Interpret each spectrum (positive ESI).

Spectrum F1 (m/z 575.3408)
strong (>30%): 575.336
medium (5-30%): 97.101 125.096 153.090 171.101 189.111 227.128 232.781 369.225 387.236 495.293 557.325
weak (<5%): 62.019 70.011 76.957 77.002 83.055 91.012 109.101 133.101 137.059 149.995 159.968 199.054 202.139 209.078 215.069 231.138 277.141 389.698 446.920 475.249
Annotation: By mass alone: 171.101 C9H15O3+, 153.090 C9H13O2+, 133.101 C10H13+, 125.096 C8H13O+, 109.101 C8H13+, 97.101 C7H13+. No confident formula. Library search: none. Retention 8.4 min.

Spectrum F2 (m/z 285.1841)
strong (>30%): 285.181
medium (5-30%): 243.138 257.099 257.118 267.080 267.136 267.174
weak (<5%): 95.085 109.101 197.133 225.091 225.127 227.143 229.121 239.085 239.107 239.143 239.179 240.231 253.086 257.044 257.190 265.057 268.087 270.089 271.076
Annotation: The ion is C19H25O2+. Retention 8.6 min.

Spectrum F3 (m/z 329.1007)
strong (>30%): 329.102 [C18H17O6+ (precursor)]
medium (5-30%): 151.038 [C8H7O3+] 201.090 [C13H13O2+] 270.088 [C16H14O4+•] 283.096 [C17H15O4+] 283.132 283.168 301.143 311.127 311.162 314.077 [C17H14O6+•]
weak (<5%): 137.059 [C8H9O2+] 161.059 [C10H9O2+] 163.075 [C10H11O2+] 175.073 177.090 [C11H13O2+] 179.069 [C10H11O3+] 205.085 [C12H13O3+] 213.092 227.106 [C15H15O2+] 245.117 [C15H17O3+] 245.152 251.106 [C17H15O2+] 255.100 [C16H15O3+] 269.081 269.116 273.148 279.101 287.200 295.059 [C17H11O5+] 296.066 [C17H12O5+•] 297.075 [C17H13O5+] 297.111 299.054 [C16H11O6+] 311.200 313.070 [C17H13O6+]
Annotation: Ion C18H17O6+, likely [M+H]+ of C18H16O6; structure open. Confidence 0.96. Retention 7.2 min.

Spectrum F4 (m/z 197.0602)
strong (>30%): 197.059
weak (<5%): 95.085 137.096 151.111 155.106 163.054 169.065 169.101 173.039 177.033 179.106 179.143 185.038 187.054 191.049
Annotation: Mass differences fit CO to 169.065. By mass alone: 163.054 C13H7+. No confident formula. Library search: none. Retention 6.2 min.

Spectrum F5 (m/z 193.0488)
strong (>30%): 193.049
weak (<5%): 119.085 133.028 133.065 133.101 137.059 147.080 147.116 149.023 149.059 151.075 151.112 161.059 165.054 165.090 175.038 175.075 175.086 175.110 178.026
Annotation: The ion is C10H9O4+. Retention 4.0 min.

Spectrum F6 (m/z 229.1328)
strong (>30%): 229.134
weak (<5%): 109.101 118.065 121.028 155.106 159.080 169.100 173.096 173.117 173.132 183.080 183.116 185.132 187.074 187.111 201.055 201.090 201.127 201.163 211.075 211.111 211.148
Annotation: Tentative composition C14H17N2O+. Retention 7.8 min.

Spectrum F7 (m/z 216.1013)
strong (>30%): 216.101 [C13H14NO2+ (precursor)]
medium (5-30%): 198.054
weak (<5%): 96.044 [C5H6NO+] 107.049 [C7H7O+] 110.059 [C6H8NO+] 121.064 [C8H9O+] 130.061 188.070 [C11H10NO2+] 188.118 198.089 198.148 201.077 [C12H11NO2+•]
Annotation: The ion is C13H14NO2+. Confidence 1.00. Retention 2.3 min.

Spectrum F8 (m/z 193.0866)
strong (>30%): 193.086 [C11H13O3+ (precursor)]
medium (5-30%): 119.085 [C9H11+] 133.101 137.060 [C8H9O2+] 137.096 [C9H13O+] 147.044 [C9H7O2+] 147.079 [C10H11O+] 147.116 149.023 [C8H5O3+] 151.075 [C9H11O2+] 151.112 165.054 [C9H9O3+] 165.091 [C10H13O2+] 165.127 175.038 175.075 [C11H11O2+] 175.112
weak (<5%): 74.899 78.089 88.942 96.099 109.065 [C7H9O+] 121.848 123.043 [C7H7O2+] 125.875 125.994 130.070 133.065 [C9H9O+] 135.081 [C9H11O+] 155.112
Annotation: Tentative composition C11H13O3+. Confidence 0.87. Retention 0.2 min.

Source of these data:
Source given for the study: environmental samples
MS platform: LTQ Orbitrap Elite
Material: sea spray aerosol on filter
Data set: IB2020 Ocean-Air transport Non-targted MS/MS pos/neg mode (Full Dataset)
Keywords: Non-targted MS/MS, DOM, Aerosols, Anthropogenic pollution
